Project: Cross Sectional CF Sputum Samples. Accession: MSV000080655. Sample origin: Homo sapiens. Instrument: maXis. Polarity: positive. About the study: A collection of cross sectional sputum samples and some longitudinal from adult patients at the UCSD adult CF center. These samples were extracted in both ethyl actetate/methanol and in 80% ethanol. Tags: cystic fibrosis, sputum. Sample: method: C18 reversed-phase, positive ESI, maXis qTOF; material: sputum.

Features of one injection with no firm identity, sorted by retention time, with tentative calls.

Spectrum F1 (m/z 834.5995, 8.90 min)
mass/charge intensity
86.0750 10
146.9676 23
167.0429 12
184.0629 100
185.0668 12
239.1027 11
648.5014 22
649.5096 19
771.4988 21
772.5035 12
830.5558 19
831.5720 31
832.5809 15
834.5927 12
Ion formula probably C48H85NO8P+. A better scan would help confirm this.

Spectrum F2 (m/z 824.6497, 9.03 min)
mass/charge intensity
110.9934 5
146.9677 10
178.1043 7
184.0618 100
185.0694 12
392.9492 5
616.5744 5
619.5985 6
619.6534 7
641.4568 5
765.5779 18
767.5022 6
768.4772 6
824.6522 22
Ion formula probably C48H91NO7P+. A better scan would help confirm this.

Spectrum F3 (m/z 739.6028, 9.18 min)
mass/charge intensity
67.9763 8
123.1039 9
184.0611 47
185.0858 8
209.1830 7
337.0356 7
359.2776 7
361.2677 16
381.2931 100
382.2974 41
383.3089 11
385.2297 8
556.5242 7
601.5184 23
Ion formula probably C42H84NaO8+. A better scan would help confirm this. Much of the strong signal is not assigned to this ion.

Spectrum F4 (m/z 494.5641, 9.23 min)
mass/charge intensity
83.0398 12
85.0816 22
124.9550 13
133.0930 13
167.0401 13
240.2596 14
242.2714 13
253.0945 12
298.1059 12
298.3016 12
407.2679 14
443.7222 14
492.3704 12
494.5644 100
Ion formula probably C34H72N+. A better scan would help confirm this. Much of the strong signal is not assigned to this ion.

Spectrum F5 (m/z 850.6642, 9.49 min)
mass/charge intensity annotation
184.0634 100
186.0716 10
219.1175 11 C17H15+
229.1710 10
246.9930 11
257.2004 10
260.9667 10
441.0296 10
721.4630 11
791.5778 12
792.5937 10 C46H83NO7P+ loss of C4H10
795.4905 10
807.9929 10
850.6644 15 C50H93NO7P+ (precursor)
Ion formula probably C50H93NO7P+. A better scan would help confirm this. Confidence 0.72.

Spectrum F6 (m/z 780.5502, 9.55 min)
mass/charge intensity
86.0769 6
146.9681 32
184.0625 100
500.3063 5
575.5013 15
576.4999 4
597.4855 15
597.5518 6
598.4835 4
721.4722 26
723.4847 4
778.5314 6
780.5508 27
C42H80NNaO8P+; most likely C42H80NO8P as [M+Na]+. No structure assigned. Confidence 0.88.

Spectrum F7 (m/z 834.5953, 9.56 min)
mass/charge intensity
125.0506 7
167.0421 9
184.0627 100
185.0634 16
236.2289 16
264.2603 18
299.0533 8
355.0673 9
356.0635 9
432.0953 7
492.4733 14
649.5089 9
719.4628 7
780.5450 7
Ion formula C44H84NO13+; adduct and structure open. A better scan would help confirm this. Much of the strong signal is not assigned to this ion.

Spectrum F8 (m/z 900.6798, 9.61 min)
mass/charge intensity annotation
86.0767 9
134.0328 11
146.9689 15
268.0050 9
571.7274 10
667.5610 10
695.6282 11
705.4760 14
717.6105 17
780.5402 11
841.6047 55 C49H87NaO7P+ loss of C3H9N
842.6102 38 C49H88NaO7P+•
843.6148 20 C48H87NNaO7P+•
900.6782 100 C52H96NNaO7P+ (precursor)
A weak lead: PC O-44:5, C52H96NO7P, [M+Na]+. This ion alone may not settle the call. Confidence 0.68.
